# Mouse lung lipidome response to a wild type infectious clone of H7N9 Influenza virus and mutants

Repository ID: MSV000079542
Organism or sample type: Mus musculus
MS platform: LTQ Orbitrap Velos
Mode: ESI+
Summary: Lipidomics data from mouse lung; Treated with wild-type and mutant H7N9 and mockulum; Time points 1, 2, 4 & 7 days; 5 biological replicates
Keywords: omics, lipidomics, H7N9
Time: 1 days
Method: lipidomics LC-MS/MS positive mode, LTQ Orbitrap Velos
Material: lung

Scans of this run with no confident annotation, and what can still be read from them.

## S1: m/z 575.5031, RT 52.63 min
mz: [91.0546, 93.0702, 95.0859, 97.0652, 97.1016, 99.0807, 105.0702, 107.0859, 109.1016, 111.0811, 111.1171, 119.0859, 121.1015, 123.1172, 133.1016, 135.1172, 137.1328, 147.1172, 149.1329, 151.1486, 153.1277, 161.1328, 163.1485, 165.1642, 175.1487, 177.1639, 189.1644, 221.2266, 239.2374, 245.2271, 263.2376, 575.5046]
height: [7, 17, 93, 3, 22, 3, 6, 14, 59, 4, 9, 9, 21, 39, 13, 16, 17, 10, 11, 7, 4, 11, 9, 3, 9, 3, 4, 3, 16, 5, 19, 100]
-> Best ion formula, uncertain: C37H67O4+. (p = 0.56).
Fragment ions: m/z 575.5046 C37H67O4+ (precursor) | m/z 263.2376 C18H31O+ | m/z 245.2271 C18H29+ | m/z 239.2374 C16H31O+ | m/z 189.1644 C14H21+ | m/z 175.1487 C13H19+ | m/z 163.1485 C12H19+ | m/z 161.1328 C12H17+ | m/z 153.1277 C10H17O+ | m/z 151.1486 C11H19+ | m/z 149.1329 C11H17+ | m/z 147.1172 C11H15+ | m/z 137.1328 C10H17+ | m/z 135.1172 C10H15+ | m/z 133.1016 C10H13+ | m/z 123.1172 C9H15+ | m/z 121.1015 C9H13+ | m/z 119.0859 C9H11+ | m/z 111.1171 C8H15+ | m/z 109.1016 C8H13+ | m/z 107.0859 C8H11+ | m/z 105.0702 C8H9+ | m/z 97.1016 C7H13+ | m/z 95.0859 C7H11+ | m/z 93.0702 C7H9+ | m/z 91.0546 C7H7+

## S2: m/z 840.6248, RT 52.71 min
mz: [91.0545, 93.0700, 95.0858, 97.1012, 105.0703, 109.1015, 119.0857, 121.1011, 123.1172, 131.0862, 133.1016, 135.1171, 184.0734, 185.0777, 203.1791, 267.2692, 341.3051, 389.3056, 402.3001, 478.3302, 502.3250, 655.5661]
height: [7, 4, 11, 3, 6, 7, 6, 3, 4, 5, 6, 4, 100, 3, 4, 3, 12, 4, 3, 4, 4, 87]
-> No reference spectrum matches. No formula scored well. Fragments with one fitting formula: 133.1016 C10H13+, 119.0857 C9H11+, 109.1015 C8H13+, 105.0703 C8H9+, 95.0858 C7H11+, 91.0545 C7H7+.

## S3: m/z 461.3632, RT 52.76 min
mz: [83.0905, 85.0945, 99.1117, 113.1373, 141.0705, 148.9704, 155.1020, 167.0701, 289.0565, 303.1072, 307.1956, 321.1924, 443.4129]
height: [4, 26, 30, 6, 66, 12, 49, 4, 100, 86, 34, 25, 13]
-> Best ion formula, uncertain: C29H49O4+. This scan alone may not settle the call. Much of the strong signal is not assigned to this ion.

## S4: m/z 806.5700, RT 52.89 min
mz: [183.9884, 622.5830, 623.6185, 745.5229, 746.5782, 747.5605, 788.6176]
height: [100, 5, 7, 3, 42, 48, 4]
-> Best ion formula, uncertain: C46H81NO8P+. This scan alone may not settle the call.

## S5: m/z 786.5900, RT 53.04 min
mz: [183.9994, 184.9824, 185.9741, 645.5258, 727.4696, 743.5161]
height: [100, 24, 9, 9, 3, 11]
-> Best ion formula, uncertain: C44H83NO8P+. The selected precursor is its M+2 isotope peak.

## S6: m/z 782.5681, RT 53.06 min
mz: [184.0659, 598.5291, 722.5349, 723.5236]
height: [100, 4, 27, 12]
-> Probably PC 36:4, C44H80NO8P, as [M+H]+. This scan alone may not settle the call. (p = 0.72).
Fragment ions: m/z 723.5236 C41H74NO7P+•

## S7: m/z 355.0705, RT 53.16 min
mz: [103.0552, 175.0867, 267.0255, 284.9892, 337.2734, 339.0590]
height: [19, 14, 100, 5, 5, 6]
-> Likely siloxane background ion. This scan alone may not settle the call. (p = 0.93)

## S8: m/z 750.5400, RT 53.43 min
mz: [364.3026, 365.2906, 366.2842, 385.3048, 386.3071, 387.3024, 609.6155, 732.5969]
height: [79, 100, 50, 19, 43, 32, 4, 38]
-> Best ion formula, uncertain: C43H77NO7P+. This scan alone may not settle the call.
